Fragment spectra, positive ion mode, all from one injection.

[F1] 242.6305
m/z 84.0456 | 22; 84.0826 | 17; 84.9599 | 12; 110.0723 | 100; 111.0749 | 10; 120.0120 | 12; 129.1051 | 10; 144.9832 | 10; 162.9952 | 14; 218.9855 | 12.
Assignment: No confident formula. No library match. Retention time: 0.2 min.

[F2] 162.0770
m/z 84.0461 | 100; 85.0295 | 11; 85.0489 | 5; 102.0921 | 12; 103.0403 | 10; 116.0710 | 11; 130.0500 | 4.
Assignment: Tentatively Glutamic acid gamma methyl ester, COC(=O)CCC(N)C(=O)O (C6H11NO4, [M+H]+). Some main peaks are unassigned, so the spectrum may be mixed. Retention time: 0.3 min.

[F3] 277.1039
m/z 84.0458 | 100 "C4H6NO+"; 102.0557 | 38 "C4H8NO2+ (*CCC(N)C(=O)O)"; 113.0014 | 9; 130.0515 | 65 "C5H8NO3+ (*C(=O)CCC(N)C(=O)O)"; 131.0534 | 6; 148.0605 | 23 "C5H10NO4+ (*NC(CCC(=O)O)C(=O)O)"; 168.0661 | 37 "C8H10NO3+"; 169.0704 | 7; 196.0618 | 11 "C9H10NO4+ (loss of CH7NO3)"; 214.0714 | 8 "C9H12NO5+ (loss of CH5NO2)".
Assignment: Likely .gamma.-Glutamyl-L-glutamic Acid, NC(CCC(=O)NC(CCC(=O)O)C(=O)O)C(=O)O (C10H16N2O7, [M+H]+). Class: Carboxylic acids and derivatives. Retention time: 0.3 min.
Candidates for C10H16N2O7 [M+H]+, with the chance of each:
  0.81 .gamma.-Glutamyl-L-glutamic Acid, NC(CCC(=O)NC(CCC(=O)O)C(=O)O)C(=O)O
  0.05 Glu-glu, NC(CCC(=O)O)C(=O)NC(CCC(=O)O)C(=O)O
  0.14 something else

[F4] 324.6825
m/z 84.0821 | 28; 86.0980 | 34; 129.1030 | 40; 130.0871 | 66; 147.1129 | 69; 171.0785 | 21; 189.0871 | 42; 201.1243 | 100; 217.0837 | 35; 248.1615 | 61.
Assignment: Low-mass fragments fit 86.0980 C5H12N+, 84.0821 C5H10N+. No confident formula. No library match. Retention time: 0.5 min.

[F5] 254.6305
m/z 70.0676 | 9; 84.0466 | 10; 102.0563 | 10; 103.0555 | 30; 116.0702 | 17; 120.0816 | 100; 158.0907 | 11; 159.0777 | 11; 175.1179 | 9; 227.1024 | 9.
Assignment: No confident formula. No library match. Retention time: 0.5 min.

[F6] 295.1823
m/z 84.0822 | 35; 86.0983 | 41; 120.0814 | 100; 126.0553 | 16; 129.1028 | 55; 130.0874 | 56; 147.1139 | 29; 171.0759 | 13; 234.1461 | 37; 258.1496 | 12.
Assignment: Low-mass fragments fit 130.0874 C6H12NO2+, 84.0822 C5H10N+. No confident formula. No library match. Retention time: 0.6 min.

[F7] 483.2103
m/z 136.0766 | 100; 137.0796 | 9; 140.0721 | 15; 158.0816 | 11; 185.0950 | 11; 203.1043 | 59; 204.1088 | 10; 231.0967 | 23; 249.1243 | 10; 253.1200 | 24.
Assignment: Low-mass fragments fit 140.0721 C7H10NO2+. No confident formula. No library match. Retention time: 0.8 min.

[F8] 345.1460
m/z 72.0828 | 7; 84.0458 | 6 "C4H6NO+"; 91.0555 | 8 "C7H7+"; 102.0563 | 6 "C4H8NO2+"; 119.0487 | 14 "C8H7O+"; 136.0765 | 100 "C8H10NO+"; 156.1030 | 9 "C8H14NO2+"; 183.1134 | 24 "C9H15N2O2+"; 184.1162 | 8; 201.1238 | 25.
Assignment: Tentatively Tyr-Tyr, NC(Cc1ccc(O)cc1)C(=O)NC(Cc1ccc(O)cc1)C(=O)O or a related isomer (C18H20N2O5, [M+H]+). Retention time: 1.0 min.
Candidates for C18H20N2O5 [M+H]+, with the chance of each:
  0.63 Tyr-Tyr, NC(Cc1ccc(O)cc1)C(=O)NC(Cc1ccc(O)cc1)C(=O)O
  0.37 something else

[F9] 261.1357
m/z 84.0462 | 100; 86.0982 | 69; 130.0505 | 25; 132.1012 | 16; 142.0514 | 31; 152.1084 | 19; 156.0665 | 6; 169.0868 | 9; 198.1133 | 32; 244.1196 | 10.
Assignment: Low-mass fragments fit 152.1084 C9H14NO+. No confident formula. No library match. Retention time: 1.2 min.

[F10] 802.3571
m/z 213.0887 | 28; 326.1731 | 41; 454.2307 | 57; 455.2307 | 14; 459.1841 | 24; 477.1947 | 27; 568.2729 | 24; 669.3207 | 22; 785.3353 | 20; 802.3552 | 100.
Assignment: Precursor loses NH3 to 785.3353. No confident formula. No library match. Retention time: 1.2 min.

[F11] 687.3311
m/z 86.0981 | 29; 185.0929 | 60 "C8H13N2O3+"; 213.0862 | 99; 326.1712 | 71; 327.1298 | 37; 344.1575 | 51; 362.1676 | 50; 454.2300 | 90; 568.2737 | 28 "C24H38N7O9+"; 687.3299 | 100 "C28H47N8O12+ (precursor)".
Assignment: C28H47N8O12+; most likely C28H46N8O12 as [M+H]+. No structure assigned. Retention time: 1.2 min.

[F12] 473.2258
m/z 136.0763 | 100 "C8H10NO+"; 137.0791 | 7; 165.0536 | 6; 182.0824 | 11 "C9H12NO3+"; 202.0859 | 4; 217.0824 | 5 "C8H13N2O5+"; 229.1552 | 23 "C11H21N2O3+"; 247.1084 | 10 "C13H15N2O3+"; 265.1185 | 26 "C13H17N2O4+"; 293.1125 | 15.
Assignment: C20H33N4O9+; most likely C20H32N4O9 as [M+H]+. No structure assigned. Retention time: 2.3 min.

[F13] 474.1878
m/z 102.0555 | 7 "C4H8NO2+"; 136.0763 | 100 "C8H10NO+"; 137.0791 | 10; 165.0558 | 5 "C9H9O3+"; 182.0816 | 11 "C9H12NO3+"; 229.1557 | 6 "C11H21N2O3+"; 247.1091 | 10 "C13H15N2O3+"; 265.1194 | 19 "C13H17N2O4+"; 266.1226 | 4; 293.1138 | 14 "C14H17N2O5+".
Assignment: Tentatively Tyr-Glu-Tyr, NC(Cc1ccc(O)cc1)C(=O)NC(CCC(=O)O)C(=O)NC(Cc1ccc(O)cc1)C(=O)O or a related isomer (C23H27N3O8, [M+H]+). Retention time: 2.3 min.
Candidates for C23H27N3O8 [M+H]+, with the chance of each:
  0.67 Tyr-Glu-Tyr, NC(Cc1ccc(O)cc1)C(=O)NC(CCC(=O)O)C(=O)NC(Cc1ccc(O)cc1)C(=O)O
  0.05 Glu-Tyr-Tyr, NC(CCC(=O)O)C(=O)NC(Cc1ccc(O)cc1)C(=O)NC(Cc1ccc(O)cc1)C(=O)O
  0.28 something else

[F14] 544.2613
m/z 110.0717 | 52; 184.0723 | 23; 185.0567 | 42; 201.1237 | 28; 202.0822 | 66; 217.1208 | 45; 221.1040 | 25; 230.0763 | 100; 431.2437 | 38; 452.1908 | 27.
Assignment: No confident formula. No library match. Retention time: 2.4 min.

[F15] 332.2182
m/z 118.0662 | 7 "C8H8N+"; 132.0826 | 10 "C9H10N+"; 144.0816 | 18 "C10H10N+"; 146.0607 | 61 "C9H8NO+"; 159.0924 | 18 "C10H11N2+"; 170.0602 | 9 "C11H8NO+"; 173.1293 | 35 "C8H17N2O2+"; 188.0721 | 100; 189.0739 | 11; 225.1037 | 15.
Assignment: Tentative composition C15H30N3O5+. Retention time: 2.5 min.

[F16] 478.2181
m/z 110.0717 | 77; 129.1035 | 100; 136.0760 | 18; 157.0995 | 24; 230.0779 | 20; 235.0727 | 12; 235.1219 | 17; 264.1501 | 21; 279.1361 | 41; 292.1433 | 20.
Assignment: Low-mass fragments fit 129.1035 C6H13N2O+. No confident formula. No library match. Retention time: 2.5 min.

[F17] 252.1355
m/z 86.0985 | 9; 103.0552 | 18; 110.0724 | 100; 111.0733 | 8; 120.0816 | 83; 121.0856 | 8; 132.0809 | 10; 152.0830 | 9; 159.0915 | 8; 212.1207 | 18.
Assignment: Low-mass fragments fit 132.0809 C9H10N+, 103.0552 C8H7+. Tentative formulas, best first: C12H18N3O3+ (score 0.19, explains 79%). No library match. Retention time: 2.5 min.

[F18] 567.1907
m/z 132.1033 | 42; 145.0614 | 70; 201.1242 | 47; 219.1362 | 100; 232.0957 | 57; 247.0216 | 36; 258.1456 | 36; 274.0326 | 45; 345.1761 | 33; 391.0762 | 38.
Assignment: Low-mass fragments fit 145.0614 C5H9N2O3+, 132.1033 C6H14NO2+. Tentative formulas, best first: C19H31N6O14+ (score 0.29, explains 100%). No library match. Retention time: 2.7 min.

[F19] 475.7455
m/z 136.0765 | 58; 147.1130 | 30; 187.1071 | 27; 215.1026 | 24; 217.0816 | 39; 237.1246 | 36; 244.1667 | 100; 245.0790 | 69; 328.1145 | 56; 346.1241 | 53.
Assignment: Low-mass fragments fit 147.1130 C6H15N2O2+. No confident formula. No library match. Retention time: 2.7 min.

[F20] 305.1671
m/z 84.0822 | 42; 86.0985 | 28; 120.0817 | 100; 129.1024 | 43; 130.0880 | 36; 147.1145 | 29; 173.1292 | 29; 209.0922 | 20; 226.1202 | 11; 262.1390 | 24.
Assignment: Low-mass fragments fit 130.0880 C6H12NO2+, 84.0822 C5H10N+. No confident formula. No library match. Retention time: 2.8 min.

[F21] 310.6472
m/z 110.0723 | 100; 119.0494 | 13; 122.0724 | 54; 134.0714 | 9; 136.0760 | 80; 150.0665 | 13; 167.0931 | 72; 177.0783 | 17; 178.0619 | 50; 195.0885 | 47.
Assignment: No confident formula. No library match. Retention time: 2.8 min.

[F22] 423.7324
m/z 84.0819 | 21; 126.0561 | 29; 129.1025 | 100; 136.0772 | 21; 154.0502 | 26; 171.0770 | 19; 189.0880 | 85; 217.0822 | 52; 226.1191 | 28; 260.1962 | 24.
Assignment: Low-mass fragments fit 171.0770 C7H11N2O3+, 136.0772 C8H10NO+, 126.0561 C6H8NO2+, 84.0819 C5H10N+. No confident formula. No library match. Retention time: 2.8 min.

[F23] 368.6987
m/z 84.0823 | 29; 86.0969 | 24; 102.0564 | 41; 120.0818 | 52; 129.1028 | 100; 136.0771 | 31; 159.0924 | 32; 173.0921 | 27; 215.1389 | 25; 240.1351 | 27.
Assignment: Low-mass fragments fit 159.0924 C10H11N2+, 136.0771 C8H10NO+, 102.0564 C4H8NO2+, 86.0969 C5H12N+, 84.0823 C5H10N+. No confident formula. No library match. Retention time: 2.8 min.

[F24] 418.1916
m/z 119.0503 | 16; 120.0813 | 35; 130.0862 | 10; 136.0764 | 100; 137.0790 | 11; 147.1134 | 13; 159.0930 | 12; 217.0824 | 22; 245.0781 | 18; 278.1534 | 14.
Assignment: Low-mass fragments fit 147.1134 C6H15N2O2+. No confident formula. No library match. Retention time: 2.8 min.

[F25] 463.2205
m/z 70.0669 | 12; 86.0975 | 17 "C5H12N+"; 120.0816 | 14; 129.1056 | 12; 136.0764 | 12 "C8H10NO+"; 173.0937 | 24 "C7H13N2O3+"; 173.1287 | 12 "C8H17N2O2+"; 201.1232 | 25 "C9H17N2O3+"; 215.1401 | 20 "C10H19N2O3+"; 263.1400 | 100 "C14H19N2O3+".
Assignment: Tentative composition C22H31N4O7+. Retention time: 2.9 min.
Candidates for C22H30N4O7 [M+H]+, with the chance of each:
  0.15 CC(NC(=O)C(N)CCC(=O)O)C(=O)N1CCCC1C(=O)NC(Cc1ccccc1)C(=O)O (in silico)
  0.03 CC(N)C(=O)NC(CCC(=O)O)C(=O)N1CCCC1C(=O)NC(Cc1ccccc1)C(=O)O (in silico)
  0.82 something else

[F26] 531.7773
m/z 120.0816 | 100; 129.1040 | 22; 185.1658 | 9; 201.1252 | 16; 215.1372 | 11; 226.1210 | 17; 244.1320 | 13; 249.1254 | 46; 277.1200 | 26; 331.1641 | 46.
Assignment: Low-mass fragments fit 129.1040 C6H13N2O+. No confident formula. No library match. Retention time: 3.0 min.

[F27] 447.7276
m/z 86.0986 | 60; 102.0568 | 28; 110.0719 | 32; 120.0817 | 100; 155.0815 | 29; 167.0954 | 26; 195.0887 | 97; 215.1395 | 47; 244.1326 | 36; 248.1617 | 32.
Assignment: No confident formula. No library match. Retention time: 3.0 min.

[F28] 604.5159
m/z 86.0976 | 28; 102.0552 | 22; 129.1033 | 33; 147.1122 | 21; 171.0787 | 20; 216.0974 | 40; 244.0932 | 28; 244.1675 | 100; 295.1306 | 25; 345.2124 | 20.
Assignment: Low-mass fragments fit 102.0552 C4H8NO2+, 86.0976 C5H12N+. No confident formula. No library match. Retention time: 3.0 min.

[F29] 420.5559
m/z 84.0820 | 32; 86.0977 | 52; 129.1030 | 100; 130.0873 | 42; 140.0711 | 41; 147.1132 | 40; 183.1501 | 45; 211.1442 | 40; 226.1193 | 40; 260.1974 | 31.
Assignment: Low-mass fragments fit 147.1132 C6H15N2O2+, 86.0977 C5H12N+, 84.0820 C5H10N+. No confident formula. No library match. Retention time: 3.0 min.

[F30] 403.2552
m/z 86.0979 | 84 "C5H12N+"; 87.1011 | 6; 120.0807 | 8; 131.0827 | 100 "C5H11N2O2+"; 132.0845 | 9; 136.0768 | 6 "C8H10NO+"; 157.1364 | 10; 159.0779 | 43 "C6H11N2O3+"; 245.1863 | 18 "C12H25N2O3+"; 272.1620 | 8 "C12H22N3O4+".
Assignment: C18H35N4O6+; most likely C18H34N4O6 as [M+H]+. No structure assigned. Retention time: 3.0 min.

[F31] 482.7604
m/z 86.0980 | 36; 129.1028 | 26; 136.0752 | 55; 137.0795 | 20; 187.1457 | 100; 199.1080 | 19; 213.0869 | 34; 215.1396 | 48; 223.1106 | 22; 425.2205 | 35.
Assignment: Low-mass fragments fit 86.0980 C5H12N+. No confident formula. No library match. Retention time: 3.1 min.

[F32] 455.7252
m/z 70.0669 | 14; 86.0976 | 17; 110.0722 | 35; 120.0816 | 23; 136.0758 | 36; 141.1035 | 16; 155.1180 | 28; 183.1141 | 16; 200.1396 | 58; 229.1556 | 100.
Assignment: Low-mass fragments fit 141.1035 C7H13N2O+, 86.0976 C5H12N+. No confident formula. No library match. Retention time: 3.3 min.

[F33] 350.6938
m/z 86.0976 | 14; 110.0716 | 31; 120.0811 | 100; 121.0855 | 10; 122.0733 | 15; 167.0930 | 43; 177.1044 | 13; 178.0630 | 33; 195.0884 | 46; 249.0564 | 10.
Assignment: Low-mass fragments fit 86.0976 C5H12N+. No confident formula. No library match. Retention time: 3.4 min.

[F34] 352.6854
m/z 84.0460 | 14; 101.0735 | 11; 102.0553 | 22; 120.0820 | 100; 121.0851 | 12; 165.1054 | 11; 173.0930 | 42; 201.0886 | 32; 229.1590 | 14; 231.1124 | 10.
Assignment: Low-mass fragments fit 102.0553 C4H8NO2+. No confident formula. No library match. Retention time: 3.4 min.

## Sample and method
Organism or sample type: Mus musculus
MS platform: impact
Method: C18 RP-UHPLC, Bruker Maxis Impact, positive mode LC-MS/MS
